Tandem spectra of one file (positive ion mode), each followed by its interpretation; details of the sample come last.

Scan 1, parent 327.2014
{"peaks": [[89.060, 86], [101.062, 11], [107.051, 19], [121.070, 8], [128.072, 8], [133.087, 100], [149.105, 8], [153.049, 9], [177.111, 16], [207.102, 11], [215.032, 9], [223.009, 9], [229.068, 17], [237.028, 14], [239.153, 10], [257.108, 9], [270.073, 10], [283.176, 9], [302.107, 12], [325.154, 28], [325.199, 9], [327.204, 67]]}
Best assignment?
Fragments with one fitting formula: 133.087 C6H13O3+, 89.060 C4H9O2+. Often a marker: 133.087 (polyethylene glycol unit), 89.060 (polyethylene glycol unit); isomers are possible. Formula candidates: C14H31O8+ 0.09. RT = 2.0 min

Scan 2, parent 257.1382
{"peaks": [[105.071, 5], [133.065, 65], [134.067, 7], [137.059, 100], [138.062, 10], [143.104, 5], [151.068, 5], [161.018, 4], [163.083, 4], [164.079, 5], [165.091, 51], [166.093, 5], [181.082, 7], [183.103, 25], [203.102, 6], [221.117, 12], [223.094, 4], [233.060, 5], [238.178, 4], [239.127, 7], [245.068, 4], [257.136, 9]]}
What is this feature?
Best ion formula, uncertain: C13H21O5+. This scan alone may not settle the call. Estimated probability 0.84. RT = 2.0 min.
Assigned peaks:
- 257.136 = C13H21O5+ (precursor)
- 221.117 = C13H17O3+
- 165.091 = C10H13O2+
- 137.059 = C8H9O2+
- 133.065 = C9H9O+
- 105.071 = C8H9+

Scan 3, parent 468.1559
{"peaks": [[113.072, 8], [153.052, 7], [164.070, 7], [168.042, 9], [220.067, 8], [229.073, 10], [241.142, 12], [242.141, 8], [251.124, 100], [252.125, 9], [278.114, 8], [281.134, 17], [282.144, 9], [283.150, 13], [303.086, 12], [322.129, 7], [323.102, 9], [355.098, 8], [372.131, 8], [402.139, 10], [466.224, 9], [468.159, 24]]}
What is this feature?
Fragments with one fitting formula: 113.072 C5H9N2O+. RT = 2.1 min

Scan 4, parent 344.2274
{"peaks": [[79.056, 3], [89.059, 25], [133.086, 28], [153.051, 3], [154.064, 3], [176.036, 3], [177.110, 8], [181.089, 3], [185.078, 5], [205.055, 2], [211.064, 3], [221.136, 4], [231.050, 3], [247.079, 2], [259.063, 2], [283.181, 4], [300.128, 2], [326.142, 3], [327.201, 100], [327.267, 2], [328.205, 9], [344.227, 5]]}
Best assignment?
[M+NH4]+ of C14H30O8; best candidate, uncertain: heptaethylene glycol, OCCOCCOCCOCCOCCOCCOCCO. This scan alone may not settle the call. Estimated probability 0.57. RT = 2.1 min.
Assigned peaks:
- 344.227 = C14H34NO8+ (precursor)
- 327.201 = C14H31O8+
- 133.086 = C6H13O3+
- 89.059 = C4H9O2+
Ranked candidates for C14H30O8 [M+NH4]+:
- heptaethylene glycol, OCCOCCOCCOCCOCCOCCOCCO 0.57
- not listed 0.43

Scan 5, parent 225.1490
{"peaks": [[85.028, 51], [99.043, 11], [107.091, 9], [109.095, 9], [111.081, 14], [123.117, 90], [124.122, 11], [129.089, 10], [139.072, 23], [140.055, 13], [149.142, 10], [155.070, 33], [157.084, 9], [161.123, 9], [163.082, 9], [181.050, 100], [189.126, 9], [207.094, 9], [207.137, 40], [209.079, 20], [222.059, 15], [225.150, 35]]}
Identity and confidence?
Best ion formula, uncertain: C13H21O3+. RT = 2.1 min

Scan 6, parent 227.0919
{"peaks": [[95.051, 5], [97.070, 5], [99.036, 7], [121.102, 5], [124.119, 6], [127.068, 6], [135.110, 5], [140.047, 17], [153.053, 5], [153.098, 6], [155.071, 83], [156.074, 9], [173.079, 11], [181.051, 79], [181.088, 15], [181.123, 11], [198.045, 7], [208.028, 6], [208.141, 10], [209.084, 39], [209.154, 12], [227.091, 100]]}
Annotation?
C11H15O5+; most likely C11H14O5 as [M+H]+. No structure assigned. RT = 2.1 min

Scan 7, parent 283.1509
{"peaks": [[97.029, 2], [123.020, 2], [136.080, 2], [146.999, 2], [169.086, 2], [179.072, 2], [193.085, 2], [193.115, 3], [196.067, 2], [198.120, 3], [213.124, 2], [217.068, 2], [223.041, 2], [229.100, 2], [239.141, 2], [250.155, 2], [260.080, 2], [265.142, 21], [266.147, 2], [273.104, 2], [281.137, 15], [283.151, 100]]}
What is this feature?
Best ion formula, uncertain: C13H24NaO5+. This scan alone may not settle the call. RT = 2.2 min

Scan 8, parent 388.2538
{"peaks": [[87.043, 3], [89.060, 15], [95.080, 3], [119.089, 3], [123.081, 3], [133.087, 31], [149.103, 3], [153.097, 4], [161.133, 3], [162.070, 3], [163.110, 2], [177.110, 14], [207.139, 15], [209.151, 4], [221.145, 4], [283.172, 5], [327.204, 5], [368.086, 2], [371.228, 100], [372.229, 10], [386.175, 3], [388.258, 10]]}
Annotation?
[M+NH4]+ of C16H34O9; best candidate, uncertain: Octaethylene glycol, OCCOCCOCCOCCOCCOCCOCCOCCO. This scan alone may not settle the call. Estimated probability 0.56. RT = 2.2 min.
Assigned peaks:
- 388.258 = C16H38NO9+ (precursor)
- 371.228 = C16H35O9+
- 207.139 = C13H19O2+
- 133.087 = C6H13O3+
- 89.060 = C4H9O2+
Ranked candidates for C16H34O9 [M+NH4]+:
- Octaethylene glycol, OCCOCCOCCOCCOCCOCCOCCOCCO 0.56
- not listed 0.44
